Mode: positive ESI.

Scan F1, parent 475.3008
307.1128 100 C16H20O4P+
251.0484 91
363.1755 83 C20H28O4P+
123.0421 26
123.0821 24
364.1823 18
473.3289 15
308.1151 15
181.0864 15
109.1020 11 C8H13+
252.0509 11
137.0606 11
267.1227 10
197.0777 9
119.0878 8
179.1062 8
211.0980 8
101.0613 8
121.1036 8
113.0627 8
473.2469 8
123.1176 7 C9H15+
121.0660 7 C8H9O+
223.0939 7
325.1288 7
165.0920 7
177.0926 7
265.1414 7
249.1095 7
137.0953 7 C9H13O+
365.1882 7
161.1334 6 C12H17+
255.1219 6
169.0915 6
135.1211 6
207.1032 6
Result: Likely formula C28H43O4P ([M+H]+, ion C28H44O4P+). A better scan would help confirm this. Estimated probability 0.82. It comes off at 505 s.
Structure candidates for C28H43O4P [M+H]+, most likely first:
bis(2,4-ditert-butylphenyl) hydrogen phosphate, CC(C)(C)c1ccc(OP(=O)(O)Oc2ccc(C(C)(C)C)cc2C(C)(C)C)c(C(C)(C)C)c1: 0.36
bis(2,6-ditert-butylphenyl) hydrogen phosphate, CC(C)(C)c1cccc(C(C)(C)C)c1OP(=O)(O)Oc1c(C(C)(C)C)cccc1C(C)(C)C: 0.05
bis(4-tert-butylphenyl) 2-ethylhexyl phosphate, CCCCC(CC)COP(=O)(Oc1ccc(C(C)(C)C)cc1)Oc1ccc(C(C)(C)C)cc1: 0.03
CC(C)(C)CC(C)(C)c1ccc(OP(=O)(O)Oc2ccc(C(C)(C)CC(C)(C)C)cc2)cc1: 0.03
other: 0.53

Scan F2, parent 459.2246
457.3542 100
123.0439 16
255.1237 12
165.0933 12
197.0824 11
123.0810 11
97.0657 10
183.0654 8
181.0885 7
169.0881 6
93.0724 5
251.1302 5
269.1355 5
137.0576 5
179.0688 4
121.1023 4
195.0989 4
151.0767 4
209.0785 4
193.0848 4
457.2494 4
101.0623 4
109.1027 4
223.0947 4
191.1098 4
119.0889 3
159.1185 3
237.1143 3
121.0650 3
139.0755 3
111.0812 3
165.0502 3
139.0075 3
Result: Ion formula probably C20H36NaO10+. This ion alone may not settle the call. Much of the strong signal is not assigned to this ion. It comes off at 482 s.

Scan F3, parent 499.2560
123.0446 100 C7H7O2+
237.1106 84 C11H18NaO4+
123.0824 62
181.0862 58 C10H13O3+
137.0599 57
177.0910 52 C11H13O2+
179.0690 48 C8H12NaO3+
197.0793 48 C8H14NaO4+
255.1248 45 C13H19O5+
193.0872 45 C11H13O3+
209.0824 45 C11H13O4+
499.2609 43
267.1234 42
121.1029 41 C9H13+
223.0961 40
295.1572 38 C16H23O5+
251.1269 38
95.0874 34
195.1031 33 C11H15O3+
109.1030 33 C8H13+
179.1070 30 C11H15O2+
139.0751 30 C8H11O2+
123.1188 29
253.1072 29
97.0673 28
239.1262 28 C11H20NaO4+
209.1192 28 C12H17O3+
253.1436 27
111.0829 25
239.0954 25
165.0522 25 C7H10NaO3+
265.1444 24 C15H21O4+
151.1503 24
165.0925 24 C10H13O2+
169.0981 23
311.1499 21
Result: Ion formula probably C23H40NaO10+. Estimated probability 0.56. It comes off at 478 s.

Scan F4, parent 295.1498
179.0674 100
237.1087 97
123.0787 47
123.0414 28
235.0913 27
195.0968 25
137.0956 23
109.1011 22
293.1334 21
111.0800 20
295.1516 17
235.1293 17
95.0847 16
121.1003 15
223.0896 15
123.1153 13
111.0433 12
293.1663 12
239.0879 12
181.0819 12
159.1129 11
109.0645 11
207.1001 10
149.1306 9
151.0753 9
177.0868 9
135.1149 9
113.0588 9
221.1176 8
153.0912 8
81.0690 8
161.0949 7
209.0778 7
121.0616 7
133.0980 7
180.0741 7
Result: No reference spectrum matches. No confident formula. Mass differences fit C4H8 to 239.0879, C2H4O2 to 235.1293. It comes off at 575 s.

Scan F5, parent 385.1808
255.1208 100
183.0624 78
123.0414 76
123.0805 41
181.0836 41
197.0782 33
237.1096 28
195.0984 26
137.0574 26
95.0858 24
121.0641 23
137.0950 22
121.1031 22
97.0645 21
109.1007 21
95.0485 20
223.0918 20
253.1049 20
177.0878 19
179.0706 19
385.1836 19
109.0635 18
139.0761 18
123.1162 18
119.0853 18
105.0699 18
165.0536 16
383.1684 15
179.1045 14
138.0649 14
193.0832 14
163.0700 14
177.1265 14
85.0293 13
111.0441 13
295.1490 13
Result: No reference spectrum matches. No confident formula. By mass alone: 95.0858 C7H11+, 85.0293 C4H5O2+. It comes off at 599 s.

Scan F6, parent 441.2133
165.0932 100
237.1128 67 C13H17O4+
123.0433 56
109.1024 48 C8H13+
121.1018 48 C9H13+
267.1238 46 C14H19O5+
209.0811 45
181.0846 43 C8H14NaO3+
135.1184 43 C10H15+
123.0824 40
235.1329 36
229.1986 36
439.2327 34
149.1349 32
195.1017 31 C11H15O3+
179.0697 29
211.1012 29
193.0847 28 C9H14NaO3+
439.1961 28
255.1210 27 C11H20NaO5+
223.0965 26
107.0866 26 C8H11+
95.0863 25 C7H11+
119.0866 23 C9H11+
253.1109 23
441.2112 23 precursor
187.1521 23
179.1076 22 C11H15O2+
175.1491 22 C13H19+
197.0783 22 C8H14NaO4+
177.0904 21
111.0820 21 C7H11O+
127.0760 21 C7H11O2+
133.1027 21 C10H13+
163.1501 20 C12H19+
183.0646 20
Result: Likely formula C20H34O9 ([M+Na]+, ion C20H34NaO9+). A better scan would help confirm this. Estimated probability 0.72. It comes off at 478 s.

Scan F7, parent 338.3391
135.1156 100
100.0745 77
338.3407 71 precursor
97.1014 69 C7H13+
83.0852 64 C6H11+
121.1005 64 C9H13+
114.0908 49 C6H12NO+
95.0857 47 C7H11+
149.1322 45 C11H17+
111.1165 44 C8H15+
97.0639 44 C6H9O+
107.0846 42 C8H11+
111.0798 42 C7H11O+
81.0703 40 C6H9+
109.1011 37 C8H13+
93.0704 34 C7H9+
128.1064 34 C7H14NO+
125.0960 31 C8H13O+
123.0790 30
163.1467 30
321.3095 29
123.1164 28 C9H15+
139.1103 27
85.1010 27 C6H13+
303.3009 26
142.1226 23 C8H16NO+
79.0540 21 C6H7+
69.0701 21 C5H9+
279.1555 20
86.0968 19 C5H12N+
183.0620 19
209.0782 18
184.1708 16 C11H22NO+
153.1287 16 C10H17O+
109.0629 16
136.1185 15
Result: Ion formula probably C22H44NO+. A better scan would help confirm this. Estimated probability 0.74. It comes off at 579 s.

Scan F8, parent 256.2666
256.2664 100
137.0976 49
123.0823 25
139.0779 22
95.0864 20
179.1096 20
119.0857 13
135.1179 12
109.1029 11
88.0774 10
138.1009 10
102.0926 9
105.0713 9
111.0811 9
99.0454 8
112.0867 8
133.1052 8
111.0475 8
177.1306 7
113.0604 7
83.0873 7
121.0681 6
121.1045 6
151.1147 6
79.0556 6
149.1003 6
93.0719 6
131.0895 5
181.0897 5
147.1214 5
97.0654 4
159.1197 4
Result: Ion formula probably C16H34NO+. A better scan would help confirm this. It comes off at 495 s.

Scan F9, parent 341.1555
209.0773 100 C9H14NaO4+
183.0616 42
123.0811 39
137.0958 35 C9H13O+
341.1539 30
97.0650 29 C6H9O+
123.0402 25
109.1004 23
123.1156 21
121.1015 20 C9H13+
107.0868 19 C8H11+
181.0814 19
109.0649 18 C7H9O+
211.0949 18 C9H16NaO4+
339.1768 18
339.1382 18
95.0867 17 C7H11+
139.0736 16 C6H12NaO2+
93.0680 16
121.0614 16 C6H10NaO+
105.0705 14 C8H9+
124.0825 14
165.0523 14 C7H10NaO3+
137.0587 13
135.1163 13
193.0833 13 C9H14NaO3+
149.1315 12
125.0965 12 C8H13O+
163.0734 12 C8H12NaO2+
165.0891 12 C8H14NaO2+
177.1261 12 C10H18NaO+
237.1075 11
255.1194 11 C11H20NaO5+ loss of C4H6O2
119.0831 11
95.0482 11
175.1117 11 C12H15O+
Result: Likely formula C15H26O7 ([M+Na]+, ion C15H26NaO7+). A better scan would help confirm this. Estimated probability 0.80. It comes off at 589 s.

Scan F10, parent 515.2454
123.0407 100
137.0581 73
197.0767 67 C5H13N2O6+
255.1200 64
181.0825 59
123.0796 58
237.1089 57
209.0786 49
195.0987 49
113.0587 41
256.2635 38
183.0619 38
295.1526 37
513.2659 37
267.1167 36
97.0651 31 C6H9O+
283.2633 31
512.4987 31
139.0753 30 C8H11O2+
193.0843 29
283.1132 27
179.0665 26
251.1245 25
265.1042 25
121.0625 23 C3H9N2O3+
513.5062 22
123.1175 21 C9H15+
235.1283 20
253.1412 20
165.0527 19
109.1012 17 C8H13+
253.1044 17
223.0930 17
151.0760 17 C9H11O2+
211.0909 17
137.0954 17
Result: Ion formula probably C21H35N6O9+. This spectrum alone may not be enough to confirm it. Estimated probability 0.65. It comes off at 594 s.

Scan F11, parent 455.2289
209.0814 100 C11H13O4+
123.0815 73
237.1114 57
139.0777 53
123.0450 51 C7H7O2+
193.0844 48 C9H14NaO3+
267.1233 40
111.0814 39 C7H11O+
121.1038 38
197.0814 38 C10H13O4+
253.1084 36 C13H17O5+
181.0835 33 C8H14NaO3+
135.0817 32 C9H11O+
155.0707 31 C8H11O3+
195.1000 30 C9H16NaO3+
137.0960 29 C9H13O+
169.0858 29 C9H13O3+
269.1392 28
455.2311 28 precursor
221.1163 28
205.0862 28 C12H13O3+
179.0691 28 C8H12NaO3+
93.0715 27 C7H9+
251.1292 26 C14H19O4+
327.1458 26 C16H23O7+
83.0873 26
235.1321 26
165.0900 25 C8H14NaO2+
151.0741 24 C7H12NaO2+
125.0227 22
167.0742 22
211.0965 21
161.1349 21
265.1815 21 C16H25O3+
109.0671 21
139.1115 20 C9H15O+
Result: Likely formula C21H36O9 ([M+Na]+, ion C21H36NaO9+). A better scan would help confirm this. Estimated probability 0.82. It comes off at 487 s.

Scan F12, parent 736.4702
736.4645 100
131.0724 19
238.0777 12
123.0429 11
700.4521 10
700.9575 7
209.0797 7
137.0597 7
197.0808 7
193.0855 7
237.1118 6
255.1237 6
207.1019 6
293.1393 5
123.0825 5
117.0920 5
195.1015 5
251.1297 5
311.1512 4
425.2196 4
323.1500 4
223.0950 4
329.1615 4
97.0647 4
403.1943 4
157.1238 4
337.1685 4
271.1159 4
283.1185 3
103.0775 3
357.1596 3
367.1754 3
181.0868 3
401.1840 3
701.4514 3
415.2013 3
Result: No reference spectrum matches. No confident formula. Mass differences fit 2 H2O to 700.4521. By mass alone: 157.1238 C9H17O2+. It comes off at 501 s.

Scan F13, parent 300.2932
282.2827 100 C18H36NO+ loss of H2O
283.2664 64 C18H35O2+ loss of NH3
109.1025 27 C8H13+
95.0872 21 C7H11+
81.0709 17 C6H9+
71.0869 14 C5H11+
109.0678 14
67.0560 13
85.1024 12 C6H13+
119.0886 11
97.0671 11
62.0608 10 C2H8NO+
284.2696 10
83.0863 9 C6H11+
147.1188 8
123.0813 8
111.0795 8 C7H11O+
298.3468 7
113.0619 7
107.0878 7
149.0979 6
139.0745 6
121.1023 6 C9H13+
137.0989 5
91.0547 5 C7H7+
207.1426 5
175.1488 5
111.0462 5
135.0815 5
96.0891 4
137.1353 4
123.1201 4
99.0465 4
159.1214 4
97.1017 4 C7H13+
146.0775 4
Result: [M+H]+ of C18H37NO2; a weak lead is Palmitoylethanolamide, CCCCCCCCCCCCCCCC(=O)NCCO or something close to it. A better scan would help confirm this. Estimated probability 0.60. It comes off at 475 s.
Structure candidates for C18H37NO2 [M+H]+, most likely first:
Palmitoylethanolamide, CCCCCCCCCCCCCCCC(=O)NCCO: 0.28
other: 0.72

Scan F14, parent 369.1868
237.1084 100 C11H18NaO4+
123.0797 55
209.0774 49 C9H14NaO4+
183.0634 46 C7H12NaO4+
123.0426 44 C5H8NaO2+
121.1009 36 C9H13+
179.0682 35 C8H12NaO3+
369.1871 25 precursor
181.0831 24 C8H14NaO3+
165.0903 24
123.1176 22 C9H15+
121.0611 21
137.0944 21 C7H14NaO+
367.1717 20
163.1121 20 C11H15O+
165.0503 19
109.1001 18
135.0808 17 C9H11O+
223.0932 17 C10H16NaO4+
367.2084 17
197.0740 17
139.0733 16 C6H12NaO2+
255.1188 16 C11H20NaO5+
235.1319 16
97.0637 16
119.0848 16
124.0866 15
135.1160 15
309.1668 15 C15H26NaO5+ loss of C2H4O2
179.1042 14 C9H16NaO2+
151.0743 14 C7H12NaO2+
139.1123 14 C9H15O+
159.1188 14 C12H15+
109.0651 13 C7H9O+
238.1124 11
81.0718 11
Result: Likely formula C17H30O7 ([M+Na]+, ion C17H30NaO7+). A better scan would help confirm this. Estimated probability 0.81. It comes off at 592 s.

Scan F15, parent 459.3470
165.0915 100 C10H13O2+
459.3450 24 precursor
123.0818 22
205.1235 22 C13H17O2+
123.0432 21 C7H7O2+
177.0910 19 C11H13O2+
137.0981 18
197.0779 18
191.1069 17 C12H15O2+
255.1199 17
181.0832 16
183.0623 15
457.3524 15
139.0745 15 C8H11O2+
137.0589 14
179.0695 12 C10H11O3+
97.0661 11 C6H9O+
109.1011 11 C8H13+
119.0867 11 C9H11+
121.1026 11 C9H13+
163.1127 11 C11H15O+
413.3428 10 C28H45O2+ loss of CH2O2
403.3169 10
203.1078 10 C13H15O2+
166.0949 9
95.0853 9 C7H11+
147.1179 8 C11H15+
149.0949 8
195.0985 8
113.0603 8 C6H9O2+
209.0795 8
175.1120 7 C12H15O+
269.1345 7
165.0529 7
441.3334 7
211.0967 7 C11H15O4+
Result: Ion formula probably C29H47O4+. Estimated probability 0.60. It comes off at 508 s.
Structure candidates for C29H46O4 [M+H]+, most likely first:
Cc1c(C)c2c(c(C=O)c1O)CCC(C)(C(=O)CCC(C)CCCC(C)CCCC(C)C)O2: 0.15
CC(=CCCC(C)CCCC(C)CCCC1(C)CCc2c(C)c(O)c(C)c(C)c2O1)C(=O)O (in silico): 0.04
other: 0.81

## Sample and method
Source: Homo sapiens
MS platform: maXis
Sample metadata: material: feces (swab extract); extract: 90% ethanol, resuspended in 50% methanol; method: C18 RP-UHPLC, positive ESI, Bruker maXis Impact HD
Data set: feeding study
